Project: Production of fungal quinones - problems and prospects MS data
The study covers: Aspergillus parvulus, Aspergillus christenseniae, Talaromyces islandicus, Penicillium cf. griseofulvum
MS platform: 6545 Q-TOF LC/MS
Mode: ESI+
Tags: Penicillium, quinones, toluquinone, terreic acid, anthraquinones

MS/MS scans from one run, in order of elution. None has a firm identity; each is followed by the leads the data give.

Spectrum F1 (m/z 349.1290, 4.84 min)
91.0530 ... 100.0 [C7H7+]
83.0487 ... 39.1 [C5H7O+]
111.0799 ... 32.0 [C7H11O+]
93.0689 ... 27.4 [C7H9+]
123.0446 ... 24.6 [C7H7O2+]
79.0535 ... 24.1 [C6H7+]
43.0166 ... 21.2 [C2H3O+]
191.0706 ... 20.4 [C11H11O3+]
166.0647 ... 19.8
77.0382 ... 18.7 [C6H5+]
175.0734 ... 18.6
93.0324 ... 18.1 [C6H5O+]
67.0530 ... 17.7 [C5H7+]
68.9967 ... 16.9 [C3HO2+]
237.0979 ... 16.5
153.0674 ... 16.3
149.0580 ... 16.1
128.0631 ... 15.8
159.0805 ... 15.4 [C11H11O+]
151.0754 ... 14.2 [C9H11O2+]
123.1162 ... 13.6 [C9H15+]
189.0892 ... 13.6 [C12H13O2+]
187.1127 ... 13.5
81.0324 ... 12.1 [C5H5O+]
165.0686 ... 11.8 [C13H9+]
157.0643 ... 11.5 [C11H9O+]
119.0486 ... 11.1 [C8H7O+]
121.0650 ... 11.1 [C8H9O+]
Result: Best ion formula, uncertain: C18H21O7+. Estimated probability 0.55.

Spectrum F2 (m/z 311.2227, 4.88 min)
293.2118 ... 100.0 [C18H29O3+]
265.0842 ... 47.0
275.1997 ... 26.4 [C18H27O2+]
165.1265 ... 13.2 [C11H17O+]
311.2217 ... 12.7 [C18H31O4+ (precursor)]
69.0693 ... 11.6 [C5H9+]
121.0640 ... 10.7 [C8H9O+]
99.0783 ... 9.6
129.0922 ... 9.5
147.0454 ... 8.5
257.1920 ... 8.5
147.1167 ... 6.9 [C11H15+]
149.1330 ... 6.5 [C11H17+]
173.1332 ... 6.2
163.0370 ... 6.0
177.1280 ... 5.9 [C12H17O+]
125.0931 ... 5.8
86.0952 ... 5.7
163.1090 ... 4.9
251.9012 ... 4.8
133.0631 ... 4.7
209.0973 ... 4.6
135.1159 ... 4.4 [C10H15+]
247.1698 ... 3.8
293.1641 ... 3.3
219.1385 ... 3.1
195.1364 ... 2.9
197.1166 ... 2.9
Result: C18H31O4+; most likely C18H30O4 as [M+H]+. No structure assigned. Estimated probability 0.86.

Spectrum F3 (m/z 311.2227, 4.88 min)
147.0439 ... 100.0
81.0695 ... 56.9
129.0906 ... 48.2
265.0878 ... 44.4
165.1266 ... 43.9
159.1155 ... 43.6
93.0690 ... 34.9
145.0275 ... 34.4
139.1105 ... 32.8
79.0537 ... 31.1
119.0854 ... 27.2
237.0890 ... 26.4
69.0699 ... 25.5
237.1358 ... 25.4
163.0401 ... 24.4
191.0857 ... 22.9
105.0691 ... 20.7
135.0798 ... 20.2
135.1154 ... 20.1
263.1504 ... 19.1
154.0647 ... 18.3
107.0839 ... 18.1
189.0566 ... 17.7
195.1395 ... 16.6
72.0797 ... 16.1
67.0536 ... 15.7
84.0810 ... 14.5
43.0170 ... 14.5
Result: Fragments with one fitting formula: 119.0854 C9H11+, 105.0691 C8H9+, 93.0690 C7H9+, 84.0810 C5H10N+, 81.0695 C6H9+, 79.0537 C6H7+, 72.0797 C4H10N+, 69.0699 C5H9+, 67.0536 C5H7+, 43.0170 C2H3O+. No formula scored well. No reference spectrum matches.

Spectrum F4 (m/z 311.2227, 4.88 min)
67.0533 ... 100.0 [C5H7+]
69.0694 ... 86.2 [C5H9+]
91.0536 ... 74.1 [C7H7+]
81.0701 ... 67.5 [C6H9+]
105.0691 ... 50.4 [C8H9+]
93.0693 ... 42.1 [C7H9+]
118.0406 ... 26.5 [C8H6O+•]
83.0850 ... 24.9 [C6H11+]
77.0386 ... 24.5 [C6H5+]
79.0542 ... 24.0 [C6H7+]
55.0535 ... 18.1 [C4H7+]
123.0794 ... 17.7 [C8H11O+]
117.0327 ... 17.5 [C8H5O+]
85.0639 ... 17.4 [C5H9O+]
65.0382 ... 17.4 [C5H5+]
133.0629 ... 17.3
41.0383 ... 16.3 [C3H5+]
119.0495 ... 15.8 [C8H7O+]
178.0771 ... 15.4
135.0797 ... 14.4 [C9H11O+]
55.0175 ... 13.8 [C3H3O+]
89.0382 ... 12.1 [C7H5+]
190.0768 ... 11.0
119.0853 ... 8.6 [C9H11+]
131.0494 ... 8.4 [C9H7O+]
269.0868 ... 8.2
210.8744 ... 7.8
165.0694 ... 7.5
Result: C18H31O4+; most likely C18H30O4 as [M+H]+. No structure assigned. Estimated probability 0.82.

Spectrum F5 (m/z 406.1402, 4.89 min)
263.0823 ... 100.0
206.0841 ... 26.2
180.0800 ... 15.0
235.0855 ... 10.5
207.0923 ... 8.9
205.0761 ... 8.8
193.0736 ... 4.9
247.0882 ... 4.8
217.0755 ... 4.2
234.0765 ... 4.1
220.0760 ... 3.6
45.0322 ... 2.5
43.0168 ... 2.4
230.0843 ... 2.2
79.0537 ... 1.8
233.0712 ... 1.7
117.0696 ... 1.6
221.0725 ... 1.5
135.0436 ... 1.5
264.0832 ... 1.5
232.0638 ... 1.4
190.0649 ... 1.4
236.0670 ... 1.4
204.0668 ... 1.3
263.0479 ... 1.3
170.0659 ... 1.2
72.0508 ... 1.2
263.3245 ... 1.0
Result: Likely metal adduct ion. Estimated probability 0.55.

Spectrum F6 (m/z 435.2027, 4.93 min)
435.2014 ... 100.0 [C23H31O8+ (precursor)]
315.1226 ... 60.2 [C18H19O5+]
139.0380 ... 33.9 [C7H7O3+]
205.0863 ... 33.2 [C12H13O3+]
293.1009 ... 31.4 [C15H17O6+]
313.1079 ... 24.7
125.0964 ... 20.8 [C8H13O+]
247.0958 ... 20.1 [C14H15O4+]
233.0806 ... 18.9 [C13H13O4+]
417.1909 ... 18.3 [C23H29O7+]
275.0913 ... 16.6 [C15H15O5+]
313.1432 ... 9.5 [C19H21O4+]
235.0967 ... 9.3 [C13H15O4+]
191.0712 ... 8.7
186.2204 ... 8.3
341.1364 ... 8.3 [C20H21O5+]
287.1261 ... 8.0 [C17H19O4+]
251.0924 ... 6.8
83.0487 ... 6.6 [C5H7O+]
269.1171 ... 6.2 [C17H17O3+]
175.0753 ... 5.9 [C11H11O2+]
219.0646 ... 5.8 [C12H11O4+]
123.0800 ... 5.1 [C8H11O+]
299.1266 ... 5.0 [C18H19O4+]
179.0699 ... 4.9 [C10H11O3+]
193.0864 ... 4.6 [C11H13O3+]
215.0696 ... 4.4 [C13H11O3+]
381.1683 ... 4.3 [C23H25O5+]
Result: Tentatively Asteltoxin B, CCC1OC2OC(C3OC3C=CC=Cc3oc(=O)cc(OC)c3C)C(O)C2(C)C1(C)O or a related isomer (C23H30O8, [M+H]+). Estimated probability 0.51.
Chance of each structure for C23H30O8 [M+H]+: Asteltoxin B, CCC1OC2OC(C3OC3C=CC=Cc3oc(=O)cc(OC)c3C)C(O)C2(C)C1(C)O, p=0.19 | CCC1OC2OC3C(O)C(C=CC=Cc4oc(=O)cc(OC)c4C)OC3C2(C)C1(C)O, p=0.14 | CCC1OC2(C)C(O)C(C3OC3C=CC=Cc3oc(=O)cc(OC)c3C)OC1(C)C2O (in silico), p=0.03 | something else, p=0.64

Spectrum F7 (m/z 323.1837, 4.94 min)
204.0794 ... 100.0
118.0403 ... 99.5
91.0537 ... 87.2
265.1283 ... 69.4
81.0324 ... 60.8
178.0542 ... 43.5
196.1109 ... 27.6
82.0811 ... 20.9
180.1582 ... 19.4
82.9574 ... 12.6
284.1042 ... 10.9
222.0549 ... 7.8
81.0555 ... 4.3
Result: The ion is C16H28NaO5+. Another ion of the same compound would help confirm this. Some main peaks are unassigned, so the spectrum may be mixed.

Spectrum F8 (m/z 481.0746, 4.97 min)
231.0139 ... 100.0
251.0660 ... 33.3
481.0735 ... 16.1 [C20H21N2O8S2+ (precursor)]
388.1252 ... 10.0 [C19H20N2O7+•]
453.0755 ... 4.2 [C19H21N2O7S2+]
222.0754 ... 3.0
415.1139 ... 2.4
178.0634 ... 1.7
463.0615 ... 1.6
261.0487 ... 1.3
248.0557 ... 1.3
160.0372 ... 1.3
307.0774 ... 1.1
231.0950 ... 1.1
132.9755 ... 1.1
232.0940 ... 1.0
Result: C20H21N2O8S2+; most likely C20H20N2O8S2 as [M+H]+. No structure assigned. Estimated probability 0.72.
Chance of each structure for C20H20N2O8S2 [M+H]+: Gliovirin, COc1ccc(C2SSC34CC56OC5C=CC(O)C6ON3C(=O)C2NC4=O)c(O)c1OC, p=0.43 | something else, p=0.57

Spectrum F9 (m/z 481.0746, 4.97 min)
231.0139 ... 100.0
251.0666 ... 23.2
388.1273 ... 20.1 [C19H20N2O7+•]
141.0290 ... 6.2 [C5H5N2O3+]
205.0593 ... 4.4 [C10H9N2O3+]
178.0630 ... 4.3
248.0524 ... 3.8
221.0676 ... 3.8
369.1085 ... 3.6
177.0648 ... 3.6
357.1083 ... 3.0
111.0431 ... 3.0
222.0750 ... 2.5
194.0789 ... 2.5
125.0348 ... 2.2
153.0536 ... 2.2
399.1194 ... 2.1
122.0618 ... 2.0
194.0445 ... 2.0
209.0270 ... 1.9
179.0151 ... 1.9
341.1123 ... 1.9
176.0333 ... 1.8
233.0529 ... 1.7
417.1296 ... 1.6
179.0697 ... 1.6
233.0331 ... 1.5
148.0613 ... 1.4
Result: Best ion formula, uncertain: C20H21N2O8S2+. Estimated probability 0.72.
Chance of each structure for C20H20N2O8S2 [M+H]+: Gliovirin, COc1ccc(C2SSC34CC56OC5C=CC(O)C6ON3C(=O)C2NC4=O)c(O)c1OC, p=0.43 | something else, p=0.57

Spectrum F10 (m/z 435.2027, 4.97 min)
435.2019 ... 100.0 [C23H31O8+ (precursor)]
315.1229 ... 56.7 [C18H19O5+]
205.0868 ... 35.5
139.0387 ... 29.8 [C7H7O3+]
186.2208 ... 27.5
125.0950 ... 25.3 [C8H13O+]
219.0641 ... 21.9 [C12H11O4+]
247.0954 ... 19.8 [C14H15O4+]
417.1880 ... 18.7 [C23H29O7+]
293.1009 ... 15.0 [C15H17O6+]
313.1068 ... 14.8
235.0964 ... 11.7 [C13H15O4+]
275.0930 ... 10.1
191.0717 ... 10.0
77.0383 ... 8.4 [C6H5+]
313.1442 ... 8.3 [C19H21O4+]
175.0740 ... 7.8 [C11H11O2+]
233.0793 ... 7.4 [C13H13O4+]
193.0886 ... 7.3
285.1131 ... 6.8 [C17H17O4+]
57.0689 ... 6.7 [C4H9+]
201.0910 ... 6.0 [C13H13O2+]
265.1060 ... 6.0 [C14H17O5+]
85.0636 ... 5.5 [C5H9O+]
123.0794 ... 5.5 [C8H11O+]
153.0537 ... 5.2 [C8H9O3+]
79.0536 ... 5.1 [C6H7+]
389.1830 ... 5.0
Result: Tentatively Asteltoxin B, CCC1OC2OC(C3OC3C=CC=Cc3oc(=O)cc(OC)c3C)C(O)C2(C)C1(C)O or a related isomer (C23H30O8, [M+H]+). Estimated probability 0.50.
Chance of each structure for C23H30O8 [M+H]+: Asteltoxin B, CCC1OC2OC(C3OC3C=CC=Cc3oc(=O)cc(OC)c3C)C(O)C2(C)C1(C)O, p=0.18 | CCC1OC2OC3C(O)C(C=CC=Cc4oc(=O)cc(OC)c4C)OC3C2(C)C1(C)O, p=0.14 | CCC1OC2(C)C(O)C(C3OC3C=CC=Cc3oc(=O)cc(OC)c3C)OC1(C)C2O (in silico), p=0.03 | something else, p=0.65

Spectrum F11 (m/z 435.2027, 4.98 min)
83.0487 ... 100.0 [C5H7O+]
175.0743 ... 64.3 [C11H11O2+]
139.0388 ... 64.1 [C7H7O3+]
205.0871 ... 42.7
159.0807 ... 28.2 [C11H11O+]
191.0696 ... 24.3 [C11H11O3+]
97.0640 ... 23.9 [C6H9O+]
186.2204 ... 22.6
93.0324 ... 22.4 [C6H5O+]
57.0694 ... 22.0 [C4H9+]
233.0801 ... 20.3 [C13H13O4+]
150.0670 ... 19.2 [C9H10O2+•]
121.0270 ... 17.1 [C7H5O2+]
125.0966 ... 16.5 [C8H13O+]
219.0641 ... 16.4 [C12H11O4+]
179.0700 ... 16.2 [C10H11O3+]
219.1034 ... 16.2
147.0805 ... 15.7 [C10H11O+]
154.0623 ... 15.2 [C8H10O3+•]
91.0542 ... 15.1 [C7H7+]
149.0947 ... 14.7 [C10H13O+]
145.0646 ... 13.5 [C10H9O+]
278.0923 ... 13.2
201.0548 ... 13.0 [C12H9O3+]
109.0639 ... 12.7 [C7H9O+]
177.0912 ... 11.7 [C11H13O2+]
69.0320 ... 11.5
135.0800 ... 11.5 [C9H11O+]
Result: C23H31O8+; most likely C23H30O8 as [M+H]+. No structure assigned. Estimated probability 0.75.
Chance of each structure for C23H30O8 [M+H]+: Asteltoxin B, CCC1OC2OC(C3OC3C=CC=Cc3oc(=O)cc(OC)c3C)C(O)C2(C)C1(C)O, p=0.10 | Aurovertin F, COc1cc(=O)oc(C=CC=CC=CC2OC3(C)C(C(C)O)OC(C)(C2O)C3O)c1C, p=0.04 | CCC1OC2OC3C(O)C(C=CC=Cc4oc(=O)cc(OC)c4C)OC3C2(C)C1(C)O, p=0.03 | something else, p=0.83

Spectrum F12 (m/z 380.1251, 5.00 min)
380.1233 ... 100.0 [C20H18N3O5+ (precursor)]
291.0767 ... 19.5 [C17H11N2O3+]
263.0826 ... 10.3
362.1125 ... 1.7 [C20H16N3O4+]
235.0849 ... 1.0 [C15H11N2O+]
360.1264 ... 1.0
281.0947 ... 0.9
334.1218 ... 0.8
309.0852 ... 0.7
221.1288 ... 0.5
Result: C20H18N3O5+; most likely C20H17N3O5 as [M+H]+. No structure assigned. Estimated probability 0.78.
Chance of each structure for C20H17N3O5 [M+H]+: CC(NC(=O)CN1C(=O)c2ccccc2N2C(=O)c3ccccc3C12)C(=O)O (in silico), p=0.13 | CC(NC(=O)c1cccc(Nc2c(Nc3ccccc3)c(=O)c2=O)c1)C(=O)O, p=0.06 | COC(=O)CNC(=O)CN1C(=O)c2ccccc2N2C(=O)c3ccccc3C12, p=0.05 | something else, p=0.76

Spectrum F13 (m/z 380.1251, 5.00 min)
263.0820 ... 100.0 [C16H11N2O2+]
206.0840 ... 46.9 [C14H10N2+•]
207.0931 ... 13.0
205.0753 ... 12.0 [C14H9N2+]
235.0862 ... 12.0 [C15H11N2O+]
180.0799 ... 10.1 [C13H10N+]
217.0769 ... 7.9
234.0789 ... 5.9
208.0741 ... 5.8 [C14H10NO+]
181.0410 ... 4.0
204.0679 ... 3.6
167.0728 ... 3.4
45.0321 ... 3.4
245.0714 ... 3.4
221.0712 ... 3.3
109.0273 ... 3.2
232.0639 ... 2.9
207.0672 ... 2.9
259.0848 ... 2.7
190.0665 ... 2.4
195.0564 ... 2.2
233.0706 ... 1.8
247.0921 ... 1.8
216.0698 ... 1.7
101.0378 ... 1.7
263.3237 ... 1.6
264.0803 ... 1.5
237.1574 ... 1.4
Result: C20H18N3O5+; most likely C20H17N3O5 as [M+H]+. No structure assigned. This scan alone may not settle the call. Estimated probability 0.73.
Chance of each structure for C20H17N3O5 [M+H]+: CC(NC(=O)CN1C(=O)c2ccccc2N2C(=O)c3ccccc3C12)C(=O)O (in silico), p=0.09 | CC(NC(=O)c1cccc(Nc2c(Nc3ccccc3)c(=O)c2=O)c1)C(=O)O, p=0.05 | COC(=O)CNC(=O)CN1C(=O)c2ccccc2N2C(=O)c3ccccc3C12, p=0.04 | something else, p=0.82

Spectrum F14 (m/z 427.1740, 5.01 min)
299.0890 ... 100.0
162.0289 ... 24.3 [C7H7NaO3+•]
271.0913 ... 15.3 [C14H16NaO4+]
264.9471 ... 8.6
205.0494 ... 8.0 [C11H9O4+]
307.0593 ... 7.9
239.0664 ... 7.3 [C13H12NaO3+]
362.0667 ... 6.9
427.1772 ... 5.2
127.0059 ... 4.3
241.0691 ... 4.2
214.1137 ... 4.1
155.0698 ... 3.6
227.0681 ... 3.4
299.1531 ... 2.5
240.0763 ... 1.7
299.3564 ... 1.6
340.0209 ... 1.2
Result: Likely Asteltoxin C, COc1cc(=O)oc(C=CC=CC=CC2OC3OC(C)C(C)(O)C3(C)C2O)c1C or a close isomer (C22H28O7, [M+Na]+). Estimated probability 0.73.
Chance of each structure for C22H28O7 [M+Na]+: Asteltoxin C, COc1cc(=O)oc(C=CC=CC=CC2OC3OC(C)C(C)(O)C3(C)C2O)c1C, p=0.37 | something else, p=0.63

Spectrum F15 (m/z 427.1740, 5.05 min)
299.0885 ... 100.0
239.0659 ... 21.5 [C13H12NaO3+]
285.0731 ... 14.9
427.1714 ... 11.9 [C22H28NaO7+ (precursor)]
162.0293 ... 10.1
187.1127 ... 10.0
148.0120 ... 6.6
248.0719 ... 5.7
43.0529 ... 4.5
268.0727 ... 4.1
202.0589 ... 2.8
227.0728 ... 2.6
325.1041 ... 1.9
270.0899 ... 1.6
163.0278 ... 1.6
150.0384 ... 1.4
227.8654 ... 1.2
Result: Tentatively Asteltoxin C, COc1cc(=O)oc(C=CC=CC=CC2OC3OC(C)C(C)(O)C3(C)C2O)c1C or a related isomer (C22H28O7, [M+Na]+). Estimated probability 0.56.
Chance of each structure for C22H28O7 [M+Na]+: Asteltoxin C, COc1cc(=O)oc(C=CC=CC=CC2OC3OC(C)C(C)(O)C3(C)C2O)c1C, p=0.33 | something else, p=0.67

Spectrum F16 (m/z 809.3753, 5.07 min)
405.1905 ... 100.0 [C22H29O7+]
259.0966 ... 25.8 [C15H15O4+]
231.1013 ... 10.8 [C14H15O3+]
317.1391 ... 8.6 [C18H21O5+]
299.1271 ... 7.9 [C18H19O4+]
139.0388 ... 7.6 [C7H7O3+]
217.0854 ... 4.5 [C13H13O3+]
125.0234 ... 4.3 [C6H5O3+]
111.0803 ... 3.4
406.1923 ... 3.1
405.1415 ... 3.1
245.0796 ... 2.8
191.0703 ... 2.3
277.1064 ... 2.2
215.1066 ... 2.1
283.1326 ... 1.7
285.1127 ... 1.7
261.1126 ... 1.6
241.0844 ... 1.6
289.1448 ... 1.5
203.1056 ... 1.4
187.0745 ... 1.3
219.1009 ... 1.2
167.0705 ... 1.2
103.0759 ... 1.2
199.0747 ... 1.2
155.0695 ... 1.2
247.0979 ... 1.1
Result: Best ion formula, uncertain: C44H57O14+. Estimated probability 0.69.

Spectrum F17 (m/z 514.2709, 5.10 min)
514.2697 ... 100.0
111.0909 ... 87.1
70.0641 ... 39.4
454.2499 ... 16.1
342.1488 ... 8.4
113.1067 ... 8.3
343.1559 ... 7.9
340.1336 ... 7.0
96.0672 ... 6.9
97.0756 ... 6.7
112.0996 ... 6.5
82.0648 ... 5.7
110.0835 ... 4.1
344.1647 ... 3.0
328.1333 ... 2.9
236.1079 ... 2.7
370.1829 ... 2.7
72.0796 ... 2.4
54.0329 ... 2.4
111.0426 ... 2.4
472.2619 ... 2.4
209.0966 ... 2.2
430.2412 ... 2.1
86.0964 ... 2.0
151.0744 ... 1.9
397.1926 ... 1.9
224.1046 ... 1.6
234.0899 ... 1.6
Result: Fragments with one fitting formula: 113.1067 C6H13N2+, 111.0909 C6H11N2+, 97.0756 C5H9N2+, 82.0648 C5H8N+, 70.0641 C4H8N+. Commonly read as 70.0641 (proline immonium), though other structures fit. No formula scored well. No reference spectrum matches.

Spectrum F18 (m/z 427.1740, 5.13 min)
299.0885 ... 100.0
225.0524 ... 63.6
285.0740 ... 39.5
239.0684 ... 27.8
162.0288 ... 22.9 [C7H7NaO3+•]
204.0406 ... 19.5 [C11H8O4+•]
427.1716 ... 14.8 [C22H28NaO7+ (precursor)]
263.8232 ... 13.2
241.0865 ... 13.1 [C15H13O3+]
271.0907 ... 8.9
207.0774 ... 5.9 [C13H12NaO+]
195.9706 ... 5.0
150.0287 ... 4.8
285.1328 ... 4.7 [C14H21O6+]
148.0123 ... 4.1
70.9805 ... 4.0
299.7033 ... 3.6
202.0602 ... 3.0
263.0771 ... 3.0
169.1021 ... 3.0
239.1651 ... 2.7
255.0634 ... 2.7
179.0813 ... 2.5
240.2638 ... 2.4
303.0933 ... 2.1
225.1090 ... 1.8
299.2131 ... 1.8
284.9146 ... 1.6
Result: Tentatively Asteltoxin C, COc1cc(=O)oc(C=CC=CC=CC2OC3OC(C)C(C)(O)C3(C)C2O)c1C (C22H28O7, [M+Na]+). Estimated probability 0.55.
Chance of each structure for C22H28O7 [M+Na]+: Asteltoxin C, COc1cc(=O)oc(C=CC=CC=CC2OC3OC(C)C(C)(O)C3(C)C2O)c1C, p=0.55 | Varioxiranol L, CCC1OC2OC(C=CC=CC=Cc3cc(OC)cc(=O)o3)C(O)C2(C)C1(C)O, p=0.10 | something else, p=0.35

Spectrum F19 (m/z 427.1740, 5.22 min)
299.0896 ... 100.0
239.0662 ... 44.4 [C13H12NaO3+]
162.0281 ... 37.0 [C7H7NaO3+•]
253.0837 ... 10.1
123.0408 ... 7.7 [C5H8NaO2+]
427.1711 ... 7.3 [C22H28NaO7+ (precursor)]
339.1165 ... 5.8
176.0454 ... 5.7
220.1171 ... 5.6
166.0876 ... 5.6
196.1112 ... 5.4
270.0870 ... 5.4
267.0606 ... 5.2 [C14H12NaO4+]
271.0964 ... 4.7 [C16H15O4+]
167.0604 ... 4.3
69.0692 ... 4.1 [C5H9+]
67.0189 ... 3.8
40.9696 ... 3.5
199.0401 ... 3.4
299.3144 ... 3.3
300.0442 ... 3.3
252.0806 ... 3.1
285.0720 ... 3.1
131.0881 ... 2.7
204.0396 ... 2.5
311.1296 ... 1.4
238.0154 ... 1.1
Result: Likely Asteltoxin C, COc1cc(=O)oc(C=CC=CC=CC2OC3OC(C)C(C)(O)C3(C)C2O)c1C or a close isomer (C22H28O7, [M+Na]+). Likely class: Furofurans. Estimated probability 0.73.
Chance of each structure for C22H28O7 [M+Na]+: Asteltoxin C, COc1cc(=O)oc(C=CC=CC=CC2OC3OC(C)C(C)(O)C3(C)C2O)c1C, p=0.37 | something else, p=0.63
